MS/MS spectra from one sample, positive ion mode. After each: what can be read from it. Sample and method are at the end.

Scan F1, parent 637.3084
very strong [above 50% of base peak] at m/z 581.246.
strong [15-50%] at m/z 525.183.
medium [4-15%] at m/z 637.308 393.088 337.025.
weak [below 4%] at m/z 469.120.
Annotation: Mass differences fit C4H8 to 581.246. Ranked ion formulas (unconfirmed): C28H46N4NaO11+ (score 0.34, explains 100%). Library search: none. Eluted at 8.1 min.

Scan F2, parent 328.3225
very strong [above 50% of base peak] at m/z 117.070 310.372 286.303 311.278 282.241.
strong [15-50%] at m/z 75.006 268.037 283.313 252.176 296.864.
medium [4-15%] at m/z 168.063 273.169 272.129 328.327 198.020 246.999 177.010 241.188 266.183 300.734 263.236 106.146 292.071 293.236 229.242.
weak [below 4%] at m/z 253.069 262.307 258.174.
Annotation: Ion formula probably C20H42NO2+. Much of the strong signal is not assigned to this ion. Eluted at 8.3 min.

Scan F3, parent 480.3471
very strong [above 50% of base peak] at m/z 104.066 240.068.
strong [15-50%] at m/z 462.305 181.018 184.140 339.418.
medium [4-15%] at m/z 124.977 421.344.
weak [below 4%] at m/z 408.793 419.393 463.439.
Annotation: Ion formula C24H51NO6P+; adduct and structure open. A better scan would help confirm this. Much of the strong signal is not assigned to this ion. Eluted at 8.3 min.

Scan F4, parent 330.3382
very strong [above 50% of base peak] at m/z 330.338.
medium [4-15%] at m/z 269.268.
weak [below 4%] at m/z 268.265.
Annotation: Ion formula C20H44NO2+; adduct and structure open. A better scan would help confirm this. Eluted at 8.2 min.

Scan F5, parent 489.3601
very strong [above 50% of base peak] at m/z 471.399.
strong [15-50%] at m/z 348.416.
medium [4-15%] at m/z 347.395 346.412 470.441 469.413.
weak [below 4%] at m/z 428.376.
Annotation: Ion formula probably C30H49O5+. A better scan would help confirm this. Much of the strong signal is not assigned to this ion. Eluted at 8.1 min.

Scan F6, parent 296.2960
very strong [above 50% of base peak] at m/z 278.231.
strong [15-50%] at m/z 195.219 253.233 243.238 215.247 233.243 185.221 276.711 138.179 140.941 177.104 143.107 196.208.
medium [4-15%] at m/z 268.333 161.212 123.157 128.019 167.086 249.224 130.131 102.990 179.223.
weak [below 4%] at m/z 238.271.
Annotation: Ion formula probably C19H38NO+. A better scan would help confirm this. Much of the strong signal is not assigned to this ion. Eluted at 8.1 min.

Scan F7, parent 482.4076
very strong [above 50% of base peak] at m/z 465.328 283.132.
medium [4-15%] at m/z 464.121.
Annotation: Ion formula C25H56NO7+; adduct and structure open. A better scan would help confirm this. Much of the strong signal is not assigned to this ion. Eluted at 8.1 min.

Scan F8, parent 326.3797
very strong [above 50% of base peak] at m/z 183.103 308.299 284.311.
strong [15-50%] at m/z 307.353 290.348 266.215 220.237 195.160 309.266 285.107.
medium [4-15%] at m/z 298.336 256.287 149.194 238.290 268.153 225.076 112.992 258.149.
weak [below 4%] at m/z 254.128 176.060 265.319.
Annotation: Ion formula probably C22H48N+. A better scan would help confirm this. Much of the strong signal is not assigned to this ion. Eluted at 8.2 min.

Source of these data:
Sample origin: Homo sapiens
MS platform: LTQ Orbitrap Velos
Time: 48 h
Treatment: viral protein NSP7 plasmid
Strain: HEK293T
Material: cells
Data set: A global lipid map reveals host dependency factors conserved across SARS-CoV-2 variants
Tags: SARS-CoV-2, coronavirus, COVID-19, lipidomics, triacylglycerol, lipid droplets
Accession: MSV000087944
